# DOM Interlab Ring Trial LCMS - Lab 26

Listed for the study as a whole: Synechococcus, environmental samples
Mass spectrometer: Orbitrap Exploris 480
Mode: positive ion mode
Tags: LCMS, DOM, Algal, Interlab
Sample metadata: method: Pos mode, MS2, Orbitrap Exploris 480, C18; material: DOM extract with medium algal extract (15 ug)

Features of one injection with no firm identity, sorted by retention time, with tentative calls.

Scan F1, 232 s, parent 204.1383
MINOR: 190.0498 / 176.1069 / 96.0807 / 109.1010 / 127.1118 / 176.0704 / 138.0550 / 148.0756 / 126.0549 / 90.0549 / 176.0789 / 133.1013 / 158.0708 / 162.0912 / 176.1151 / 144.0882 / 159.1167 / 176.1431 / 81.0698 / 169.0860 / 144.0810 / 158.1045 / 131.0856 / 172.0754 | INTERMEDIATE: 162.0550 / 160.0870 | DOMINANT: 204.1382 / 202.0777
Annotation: Losses from the precursor: C2H4 to 176.1069. Small ions: 160.0870 C9H10N3+, 133.1013 C10H13+, 109.1010 C8H13+, 96.0807 C6H10N+.

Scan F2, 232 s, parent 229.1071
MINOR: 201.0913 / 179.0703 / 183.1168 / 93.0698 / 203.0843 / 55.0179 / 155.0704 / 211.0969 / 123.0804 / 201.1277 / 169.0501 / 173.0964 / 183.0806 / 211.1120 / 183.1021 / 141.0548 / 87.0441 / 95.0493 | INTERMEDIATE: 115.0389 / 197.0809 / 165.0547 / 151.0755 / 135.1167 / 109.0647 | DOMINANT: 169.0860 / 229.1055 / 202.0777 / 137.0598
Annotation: Losses from the precursor: CH4O to 197.0809, C2H4O2 to 169.0860. Small ions: 169.0860 C9H13O3+, 155.0704 C8H11O3+, 151.0755 C9H11O2+, 137.0598 C8H9O2+, 115.0389 C5H7O3+, 109.0647 C7H9O+, 93.0698 C7H9+, 55.0179 C3H3O+.

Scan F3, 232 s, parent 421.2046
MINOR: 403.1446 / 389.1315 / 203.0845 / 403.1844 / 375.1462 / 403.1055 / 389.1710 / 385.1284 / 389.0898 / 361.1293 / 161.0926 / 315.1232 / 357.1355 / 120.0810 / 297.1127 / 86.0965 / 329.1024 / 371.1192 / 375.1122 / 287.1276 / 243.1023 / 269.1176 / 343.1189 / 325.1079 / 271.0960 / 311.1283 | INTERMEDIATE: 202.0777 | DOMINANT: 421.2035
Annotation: Small ions: 120.0810 C8H10N+, 86.0965 C5H12N+.

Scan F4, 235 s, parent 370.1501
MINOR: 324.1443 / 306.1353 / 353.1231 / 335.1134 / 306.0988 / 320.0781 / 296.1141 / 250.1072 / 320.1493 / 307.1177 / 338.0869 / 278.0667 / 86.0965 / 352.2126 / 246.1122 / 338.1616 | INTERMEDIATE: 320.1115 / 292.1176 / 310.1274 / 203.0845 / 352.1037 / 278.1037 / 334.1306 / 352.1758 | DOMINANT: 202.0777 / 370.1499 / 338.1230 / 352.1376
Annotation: Best ion formula, uncertain: C17H24NO8+. Estimated probability 0.72.
Annotated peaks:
86.0965 = C5H12N+
246.1122 = C14H16NO3+
250.1072 = C13H16NO4+
292.1176 = C15H18NO5+ loss of C2H6O3
307.1177 = C16H19O6+ loss of CH5NO2
324.1443 = C16H22NO6+ loss of CH2O2
335.1134 = C17H19O7+ loss of H2O + NH3
338.1230 = C16H20NO7+ loss of CH4O
353.1231 = C17H21O8+ loss of NH3
370.1499 = C17H24NO8+ (precursor)

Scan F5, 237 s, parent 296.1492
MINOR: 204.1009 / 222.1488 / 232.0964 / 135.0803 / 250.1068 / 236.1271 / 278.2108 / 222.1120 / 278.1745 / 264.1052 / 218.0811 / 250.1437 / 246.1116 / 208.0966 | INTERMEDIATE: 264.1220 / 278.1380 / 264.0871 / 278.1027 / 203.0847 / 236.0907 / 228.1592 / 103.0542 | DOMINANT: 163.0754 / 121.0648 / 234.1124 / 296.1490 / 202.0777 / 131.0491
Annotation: Ion C15H22NO5+, likely [M+H]+ of C15H21NO5; structure open. Estimated probability 0.87.
Annotated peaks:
103.0542 = C8H7+
121.0648 = C8H9O+
131.0491 = C9H7O+
135.0803 = C9H11O+
163.0754 = C10H11O2+
204.1009 = C12H14NO2+ loss of C3H8O3
208.0966 = C11H14NO3+ loss of C4H8O2
218.0811 = C12H12NO3+ loss of C3H10O2
222.1120 = C12H16NO3+ loss of C3H6O2
222.1488 = C13H20NO2+ loss of C2H2O3
232.0964 = C13H14NO3+ loss of C2H8O2
234.1124 = C13H16NO3+ loss of C2H6O2
236.0907 = C12H14NO4+ loss of C3H8O
236.1271 = C13H18NO3+ loss of C2H4O2
246.1116 = C14H16NO3+ loss of CH6O2
250.1068 = C13H16NO4+ loss of C2H6O
250.1437 = C14H20NO3+ loss of CH2O2
264.1220 = C14H18NO4+ loss of CH4O
278.1380 = C15H20NO4+ loss of H2O
296.1490 = C15H22NO5+ (precursor)

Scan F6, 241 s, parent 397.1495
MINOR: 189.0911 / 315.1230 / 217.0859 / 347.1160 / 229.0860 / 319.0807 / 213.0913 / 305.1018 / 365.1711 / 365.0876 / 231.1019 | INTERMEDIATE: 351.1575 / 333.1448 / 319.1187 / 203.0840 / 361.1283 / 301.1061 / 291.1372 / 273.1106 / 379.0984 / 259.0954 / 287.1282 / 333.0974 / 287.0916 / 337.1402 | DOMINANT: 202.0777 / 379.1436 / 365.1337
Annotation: Losses from the precursor: 2 H2O to 361.1283.

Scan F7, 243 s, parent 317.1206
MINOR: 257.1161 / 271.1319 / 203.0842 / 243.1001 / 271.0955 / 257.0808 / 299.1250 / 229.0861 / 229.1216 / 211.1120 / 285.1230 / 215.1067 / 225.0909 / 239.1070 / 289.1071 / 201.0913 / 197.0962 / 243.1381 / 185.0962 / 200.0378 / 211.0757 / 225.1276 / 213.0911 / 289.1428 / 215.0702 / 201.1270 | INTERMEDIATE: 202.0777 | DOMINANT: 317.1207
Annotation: Reads as calcium adduct ion (CaC12H25N2O3S+). Estimated probability 0.64.

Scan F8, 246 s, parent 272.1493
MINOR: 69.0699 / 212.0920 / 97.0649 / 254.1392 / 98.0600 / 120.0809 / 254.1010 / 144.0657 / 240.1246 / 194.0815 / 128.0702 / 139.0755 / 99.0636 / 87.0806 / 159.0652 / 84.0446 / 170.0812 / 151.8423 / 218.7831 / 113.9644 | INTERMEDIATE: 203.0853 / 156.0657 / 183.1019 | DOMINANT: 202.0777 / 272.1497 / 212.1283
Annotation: Ion formula C13H22NO5+; adduct and structure open.

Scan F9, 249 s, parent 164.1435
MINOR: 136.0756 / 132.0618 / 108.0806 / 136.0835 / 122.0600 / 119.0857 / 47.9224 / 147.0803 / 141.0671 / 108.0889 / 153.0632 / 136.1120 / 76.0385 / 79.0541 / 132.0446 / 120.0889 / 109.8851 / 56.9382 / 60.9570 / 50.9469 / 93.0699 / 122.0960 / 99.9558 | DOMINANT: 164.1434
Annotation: Ion formula C11H18N+; adduct and structure open. This scan alone may not settle the call.

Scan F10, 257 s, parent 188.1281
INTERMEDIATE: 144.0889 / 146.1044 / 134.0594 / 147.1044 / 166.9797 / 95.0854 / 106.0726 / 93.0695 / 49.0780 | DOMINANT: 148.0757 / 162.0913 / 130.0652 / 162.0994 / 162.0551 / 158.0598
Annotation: Best ion formula, uncertain: C9H18NO3+. Much of the strong signal is not assigned to this ion.

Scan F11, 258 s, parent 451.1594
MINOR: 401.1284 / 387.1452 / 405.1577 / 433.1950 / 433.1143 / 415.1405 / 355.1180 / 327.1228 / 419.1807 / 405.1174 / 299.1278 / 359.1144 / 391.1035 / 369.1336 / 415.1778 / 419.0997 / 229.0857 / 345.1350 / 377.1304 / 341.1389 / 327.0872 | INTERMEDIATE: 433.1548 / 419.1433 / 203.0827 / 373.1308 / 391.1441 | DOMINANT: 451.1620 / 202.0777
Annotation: Losses from the precursor: C2H6O to 405.1174.

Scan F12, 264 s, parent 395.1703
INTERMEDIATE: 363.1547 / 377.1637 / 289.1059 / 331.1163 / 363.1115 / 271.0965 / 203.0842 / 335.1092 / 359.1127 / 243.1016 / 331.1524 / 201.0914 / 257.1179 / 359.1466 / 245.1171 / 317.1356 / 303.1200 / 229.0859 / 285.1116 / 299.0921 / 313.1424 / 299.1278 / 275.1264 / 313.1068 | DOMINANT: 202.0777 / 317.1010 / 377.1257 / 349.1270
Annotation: Ion C20H27O8+, likely [M+H]+ of C20H26O8; structure open.

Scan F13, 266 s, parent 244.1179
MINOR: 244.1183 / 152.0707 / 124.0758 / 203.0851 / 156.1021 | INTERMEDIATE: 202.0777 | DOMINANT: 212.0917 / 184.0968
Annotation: Ion C11H18NO5+, likely [M+H]+ of C11H17NO5; structure open. This scan alone may not settle the call. Estimated probability 0.87.
Annotated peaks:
184.0968 = C9H14NO3+ loss of C2H4O2
212.0917 = C10H14NO4+ loss of CH4O
244.1183 = C11H18NO5+ (precursor)

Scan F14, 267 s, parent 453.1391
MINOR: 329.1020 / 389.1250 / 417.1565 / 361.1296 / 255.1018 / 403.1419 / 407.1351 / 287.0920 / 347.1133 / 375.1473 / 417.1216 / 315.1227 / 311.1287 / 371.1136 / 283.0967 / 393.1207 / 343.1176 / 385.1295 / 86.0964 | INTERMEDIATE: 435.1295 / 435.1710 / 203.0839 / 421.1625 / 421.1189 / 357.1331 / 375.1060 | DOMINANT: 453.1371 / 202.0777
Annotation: Best ion formula, uncertain: C21H25O11+. Estimated probability 0.51.
Annotated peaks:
255.1018 = C16H15O3+
283.0967 = C17H15O4+
287.0920 = C16H15O5+
311.1287 = C19H19O4+
315.1227 = C18H19O5+
329.1020 = C18H17O6+
343.1176 = C19H19O6+
347.1133 = C18H19O7+
357.1331 = C20H21O6+ loss of CH4O5
371.1136 = C20H19O7+ loss of CH6O4
435.1295 = C21H23O10+ loss of H2O
453.1371 = C21H25O11+ (precursor)

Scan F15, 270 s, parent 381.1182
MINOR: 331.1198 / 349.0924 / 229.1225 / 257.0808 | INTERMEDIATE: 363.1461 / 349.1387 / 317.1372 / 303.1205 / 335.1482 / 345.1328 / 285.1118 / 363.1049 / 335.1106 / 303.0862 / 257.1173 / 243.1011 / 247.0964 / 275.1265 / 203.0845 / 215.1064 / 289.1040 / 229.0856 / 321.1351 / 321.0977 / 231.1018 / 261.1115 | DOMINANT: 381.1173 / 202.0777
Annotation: Losses from the precursor: CH4O to 349.0924, C2H4O2 to 321.0977.

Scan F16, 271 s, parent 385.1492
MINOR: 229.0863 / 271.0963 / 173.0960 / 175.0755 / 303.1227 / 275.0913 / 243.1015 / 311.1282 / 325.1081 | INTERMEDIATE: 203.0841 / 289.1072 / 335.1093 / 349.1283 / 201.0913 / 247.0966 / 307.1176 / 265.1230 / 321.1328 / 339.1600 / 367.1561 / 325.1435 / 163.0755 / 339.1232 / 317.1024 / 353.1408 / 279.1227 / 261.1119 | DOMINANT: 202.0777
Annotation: Best ion formula, uncertain: C18H25O9+. Estimated probability 0.69.
Annotated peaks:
163.0755 = C10H11O2+
173.0960 = C12H13O+
175.0755 = C11H11O2+
201.0913 = C13H13O2+
243.1015 = C15H15O3+
247.0966 = C14H15O4+
261.1119 = C15H17O4+
271.0963 = C16H15O4+
275.0913 = C15H15O5+
279.1227 = C15H19O5+
289.1072 = C16H17O5+ loss of C2H8O4
303.1227 = C17H19O5+ loss of CH6O4
307.1176 = C16H19O6+ loss of C2H6O3
317.1024 = C17H17O6+ loss of CH8O3
321.1328 = C17H21O6+ loss of CH2O2 + H2O
349.1283 = C18H21O7+ loss of 2 H2O

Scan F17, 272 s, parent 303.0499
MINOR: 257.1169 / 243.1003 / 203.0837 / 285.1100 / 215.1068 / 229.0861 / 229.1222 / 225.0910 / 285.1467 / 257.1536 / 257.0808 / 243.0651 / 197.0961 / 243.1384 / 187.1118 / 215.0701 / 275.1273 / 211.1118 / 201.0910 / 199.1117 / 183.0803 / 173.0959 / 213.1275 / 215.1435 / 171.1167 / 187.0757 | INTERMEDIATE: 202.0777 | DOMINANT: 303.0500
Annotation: Unknown.

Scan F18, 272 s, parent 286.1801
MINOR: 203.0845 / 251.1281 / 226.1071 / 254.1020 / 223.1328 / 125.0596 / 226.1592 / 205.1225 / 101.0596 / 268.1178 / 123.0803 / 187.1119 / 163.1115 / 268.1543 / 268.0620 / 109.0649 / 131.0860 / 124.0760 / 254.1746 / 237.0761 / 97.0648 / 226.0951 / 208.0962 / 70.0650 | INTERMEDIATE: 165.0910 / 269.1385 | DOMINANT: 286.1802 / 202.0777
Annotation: Small ions: 165.0910 C10H13O2+, 125.0596 C7H9O2+.

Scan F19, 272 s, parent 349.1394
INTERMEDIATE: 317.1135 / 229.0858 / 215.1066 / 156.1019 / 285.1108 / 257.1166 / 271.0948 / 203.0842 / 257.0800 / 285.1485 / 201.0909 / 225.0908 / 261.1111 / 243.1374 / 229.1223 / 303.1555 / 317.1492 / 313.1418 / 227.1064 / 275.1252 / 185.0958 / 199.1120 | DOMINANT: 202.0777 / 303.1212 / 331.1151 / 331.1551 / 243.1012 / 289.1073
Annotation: Losses from the precursor: CH4O to 317.1135. Small ions: 156.1019 C8H14NO2+.
